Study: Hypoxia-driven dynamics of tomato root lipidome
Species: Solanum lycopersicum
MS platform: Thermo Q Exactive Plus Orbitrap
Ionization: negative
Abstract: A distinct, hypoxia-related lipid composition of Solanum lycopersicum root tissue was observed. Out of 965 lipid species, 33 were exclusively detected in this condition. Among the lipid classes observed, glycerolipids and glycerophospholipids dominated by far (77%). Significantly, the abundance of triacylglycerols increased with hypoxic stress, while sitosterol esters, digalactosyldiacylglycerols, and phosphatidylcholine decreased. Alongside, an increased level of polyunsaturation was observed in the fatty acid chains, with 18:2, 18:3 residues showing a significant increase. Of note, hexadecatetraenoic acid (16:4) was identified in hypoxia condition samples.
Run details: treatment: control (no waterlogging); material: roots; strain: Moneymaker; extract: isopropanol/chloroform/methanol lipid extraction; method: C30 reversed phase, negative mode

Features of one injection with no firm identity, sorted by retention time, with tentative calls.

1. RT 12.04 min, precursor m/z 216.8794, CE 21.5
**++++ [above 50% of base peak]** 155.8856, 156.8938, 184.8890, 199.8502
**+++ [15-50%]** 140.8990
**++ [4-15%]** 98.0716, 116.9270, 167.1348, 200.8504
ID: Reads as inorganic or metal-containing ion. The spectrum may be mixed.

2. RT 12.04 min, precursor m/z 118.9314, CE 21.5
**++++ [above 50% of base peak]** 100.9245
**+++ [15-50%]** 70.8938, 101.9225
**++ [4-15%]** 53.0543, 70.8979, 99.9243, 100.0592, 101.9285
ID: Reads as inorganic or metal-containing ion. The spectrum may be mixed.

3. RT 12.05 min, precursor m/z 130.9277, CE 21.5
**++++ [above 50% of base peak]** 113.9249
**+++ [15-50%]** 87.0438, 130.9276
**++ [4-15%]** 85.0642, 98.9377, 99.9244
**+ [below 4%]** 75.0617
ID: Reads as inorganic or metal-containing ion.

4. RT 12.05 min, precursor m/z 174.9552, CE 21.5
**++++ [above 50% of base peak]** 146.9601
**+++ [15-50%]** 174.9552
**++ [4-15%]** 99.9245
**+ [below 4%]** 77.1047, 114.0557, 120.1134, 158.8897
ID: Reads as inorganic or metal-containing ion. A better scan would help confirm this.

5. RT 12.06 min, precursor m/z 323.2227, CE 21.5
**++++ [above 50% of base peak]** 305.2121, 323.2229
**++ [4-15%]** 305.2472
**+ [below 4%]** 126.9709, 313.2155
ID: Ion C19H31O4-, likely [M-H]- of C19H32O4; structure open.
Peaks:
323.2229 C19H31O4- (precursor)
305.2121 C19H29O3-

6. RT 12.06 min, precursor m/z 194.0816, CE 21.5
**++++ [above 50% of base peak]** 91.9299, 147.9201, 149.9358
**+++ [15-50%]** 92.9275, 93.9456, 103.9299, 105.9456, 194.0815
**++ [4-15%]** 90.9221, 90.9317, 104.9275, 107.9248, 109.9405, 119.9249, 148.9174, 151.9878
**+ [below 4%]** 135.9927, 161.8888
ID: Reads as inorganic or metal-containing ion. The spectrum may be mixed.

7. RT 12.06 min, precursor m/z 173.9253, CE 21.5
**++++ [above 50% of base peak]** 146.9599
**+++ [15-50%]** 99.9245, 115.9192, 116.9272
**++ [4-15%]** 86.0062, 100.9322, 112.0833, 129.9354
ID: Reads as inorganic or metal-containing ion.

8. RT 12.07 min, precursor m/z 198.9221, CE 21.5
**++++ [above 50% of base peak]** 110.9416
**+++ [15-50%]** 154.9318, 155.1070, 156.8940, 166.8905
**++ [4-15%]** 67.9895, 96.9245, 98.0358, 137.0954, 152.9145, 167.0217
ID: Reads as inorganic or metal-containing ion. The spectrum may be mixed.

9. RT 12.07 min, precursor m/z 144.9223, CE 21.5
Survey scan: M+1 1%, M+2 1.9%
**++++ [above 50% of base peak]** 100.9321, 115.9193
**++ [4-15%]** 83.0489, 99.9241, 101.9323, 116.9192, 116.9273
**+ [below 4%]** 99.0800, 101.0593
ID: Reads as inorganic or metal-containing ion.

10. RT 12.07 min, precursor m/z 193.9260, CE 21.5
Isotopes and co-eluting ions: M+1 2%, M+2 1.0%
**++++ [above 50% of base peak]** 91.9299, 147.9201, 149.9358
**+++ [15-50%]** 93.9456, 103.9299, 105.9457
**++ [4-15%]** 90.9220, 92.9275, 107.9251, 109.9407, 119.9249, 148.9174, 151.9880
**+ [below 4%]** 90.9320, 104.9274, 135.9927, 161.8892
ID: Reads as inorganic or metal-containing ion.

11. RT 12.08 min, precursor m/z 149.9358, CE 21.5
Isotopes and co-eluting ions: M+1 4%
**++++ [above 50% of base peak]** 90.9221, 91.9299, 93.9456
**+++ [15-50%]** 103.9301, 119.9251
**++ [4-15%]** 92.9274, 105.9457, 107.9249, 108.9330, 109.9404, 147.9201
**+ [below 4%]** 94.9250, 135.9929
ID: Reads as inorganic or metal-containing ion.

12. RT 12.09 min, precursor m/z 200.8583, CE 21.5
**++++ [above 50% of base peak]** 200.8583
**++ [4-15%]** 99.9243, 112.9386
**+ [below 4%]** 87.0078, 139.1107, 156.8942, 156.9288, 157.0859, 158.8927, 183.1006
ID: Reads as inorganic or metal-containing ion.

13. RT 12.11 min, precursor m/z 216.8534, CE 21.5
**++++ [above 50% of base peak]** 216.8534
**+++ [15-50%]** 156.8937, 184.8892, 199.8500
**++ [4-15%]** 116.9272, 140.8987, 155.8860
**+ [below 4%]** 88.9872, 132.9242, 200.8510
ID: Reads as inorganic or metal-containing ion.

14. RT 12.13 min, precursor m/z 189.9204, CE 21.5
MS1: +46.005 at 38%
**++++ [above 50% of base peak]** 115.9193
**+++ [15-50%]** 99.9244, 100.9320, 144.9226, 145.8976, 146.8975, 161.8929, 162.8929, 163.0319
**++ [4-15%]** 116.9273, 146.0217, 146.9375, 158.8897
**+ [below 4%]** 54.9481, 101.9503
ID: Reads as inorganic or metal-containing ion.

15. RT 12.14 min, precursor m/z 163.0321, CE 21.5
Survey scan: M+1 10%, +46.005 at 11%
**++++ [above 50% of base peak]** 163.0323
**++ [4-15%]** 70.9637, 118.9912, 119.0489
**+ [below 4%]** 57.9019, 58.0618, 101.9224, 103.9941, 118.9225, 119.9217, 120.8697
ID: Reads as inorganic or metal-containing ion.

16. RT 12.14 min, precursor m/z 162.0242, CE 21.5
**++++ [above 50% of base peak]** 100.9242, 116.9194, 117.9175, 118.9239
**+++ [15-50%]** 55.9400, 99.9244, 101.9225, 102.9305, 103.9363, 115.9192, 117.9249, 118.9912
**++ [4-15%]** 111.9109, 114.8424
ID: Reads as inorganic or metal-containing ion.

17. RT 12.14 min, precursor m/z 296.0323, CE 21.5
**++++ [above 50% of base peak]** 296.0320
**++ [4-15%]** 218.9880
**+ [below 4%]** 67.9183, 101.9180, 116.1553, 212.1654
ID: Reads as inorganic or metal-containing ion.

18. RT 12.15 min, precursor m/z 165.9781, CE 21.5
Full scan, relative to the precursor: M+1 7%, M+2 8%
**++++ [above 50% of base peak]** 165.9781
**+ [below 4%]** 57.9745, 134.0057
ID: Reads as inorganic or metal-containing ion. A better scan would help confirm this.

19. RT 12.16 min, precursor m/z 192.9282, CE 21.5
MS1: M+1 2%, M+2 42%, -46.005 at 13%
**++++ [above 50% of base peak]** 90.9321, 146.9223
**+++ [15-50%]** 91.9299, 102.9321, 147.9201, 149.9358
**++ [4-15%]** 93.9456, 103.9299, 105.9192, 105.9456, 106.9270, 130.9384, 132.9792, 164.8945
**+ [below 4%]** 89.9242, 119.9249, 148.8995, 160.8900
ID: Reads as inorganic or metal-containing ion.

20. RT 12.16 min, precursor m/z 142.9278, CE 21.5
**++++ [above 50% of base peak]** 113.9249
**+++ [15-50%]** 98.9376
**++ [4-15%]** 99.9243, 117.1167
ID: Reads as inorganic or metal-containing ion.

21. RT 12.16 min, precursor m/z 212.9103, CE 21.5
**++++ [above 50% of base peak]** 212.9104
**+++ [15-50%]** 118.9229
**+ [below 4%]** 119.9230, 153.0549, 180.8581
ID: Reads as inorganic or metal-containing ion.

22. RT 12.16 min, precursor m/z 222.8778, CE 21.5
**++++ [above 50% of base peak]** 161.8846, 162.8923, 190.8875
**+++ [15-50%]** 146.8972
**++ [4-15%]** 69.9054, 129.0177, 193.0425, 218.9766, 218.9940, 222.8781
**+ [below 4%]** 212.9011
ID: Reads as inorganic or metal-containing ion.
